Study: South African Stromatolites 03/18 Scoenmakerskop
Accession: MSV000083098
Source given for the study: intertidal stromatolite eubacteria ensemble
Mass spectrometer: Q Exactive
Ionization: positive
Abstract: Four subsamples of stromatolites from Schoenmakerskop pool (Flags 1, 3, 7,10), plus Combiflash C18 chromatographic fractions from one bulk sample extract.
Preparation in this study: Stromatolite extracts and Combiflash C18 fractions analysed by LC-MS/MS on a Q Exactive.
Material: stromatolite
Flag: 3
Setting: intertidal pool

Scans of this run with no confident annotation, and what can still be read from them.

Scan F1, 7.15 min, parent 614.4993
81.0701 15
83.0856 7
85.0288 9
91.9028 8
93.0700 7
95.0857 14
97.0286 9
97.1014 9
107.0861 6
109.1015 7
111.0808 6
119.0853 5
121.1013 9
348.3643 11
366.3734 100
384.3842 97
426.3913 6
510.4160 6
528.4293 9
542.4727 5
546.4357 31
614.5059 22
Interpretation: Mass differences fit C5H8 to 546.4357. Tentative formulas, best first: C35H68NO7+ (90% of fragment height). Assuming C35H68NO7+: assigned ions: 546.4357 C30H60NO7+, 528.4293 C30H58NO6+, 510.4160 C30H56NO5+, 384.3842 C24H50NO2+, 366.3734 C24H48NO+, 348.3643 C24H46N+, 121.1013 C9H13+, 119.0853 C9H11+, 111.0808 C7H11O+, 109.1015 C8H13+, 107.0861 C8H11+, 97.1014 C7H13+, 97.0286 C5H5O2+, 95.0857 C7H11+, 93.0700 C7H9+, 85.0288 C4H5O2+, 83.0856 C6H11+, 81.0701 C6H9+.

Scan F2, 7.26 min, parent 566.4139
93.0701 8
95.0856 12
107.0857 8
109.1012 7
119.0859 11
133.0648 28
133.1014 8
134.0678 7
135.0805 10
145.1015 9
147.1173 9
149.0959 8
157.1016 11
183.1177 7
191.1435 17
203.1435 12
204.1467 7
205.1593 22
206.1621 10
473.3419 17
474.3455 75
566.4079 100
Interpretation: Fragments with one fitting formula: 157.1016 C12H13+, 147.1173 C11H15+, 145.1015 C11H13+, 133.1014 C10H13+, 119.0859 C9H11+, 109.1012 C8H13+, 107.0857 C8H11+, 95.0856 C7H11+, 93.0701 C7H9+.

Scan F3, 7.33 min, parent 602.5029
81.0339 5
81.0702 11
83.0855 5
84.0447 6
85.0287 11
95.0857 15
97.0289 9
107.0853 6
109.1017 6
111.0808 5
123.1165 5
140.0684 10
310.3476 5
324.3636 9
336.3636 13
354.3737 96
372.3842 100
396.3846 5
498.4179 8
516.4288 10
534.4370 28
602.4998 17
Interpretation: Best ion formula, uncertain: C34H68NO7+.
Peak formulas, by exact mass: m/z 602.4998 C34H68NO7+ precursor | m/z 534.4370 C29H60NO7+ | m/z 516.4288 C29H58NO6+ | m/z 498.4179 C29H56NO5+ | m/z 396.3846 C25H50NO2+ | m/z 372.3842 C23H50NO2+ | m/z 354.3737 C23H48NO+ | m/z 336.3636 C23H46N+ | m/z 324.3636 C22H46N+ | m/z 310.3476 C21H44N+ | m/z 123.1165 C9H15+ | m/z 111.0808 C7H11O+ | m/z 109.1017 C8H13+ | m/z 107.0853 C8H11+ | m/z 97.0289 C5H5O2+ | m/z 95.0857 C7H11+ | m/z 85.0287 C4H5O2+ | m/z 84.0447 C4H6NO+ | m/z 83.0855 C6H11+ | m/z 81.0702 C6H9+ | m/z 81.0339 C5H5O+
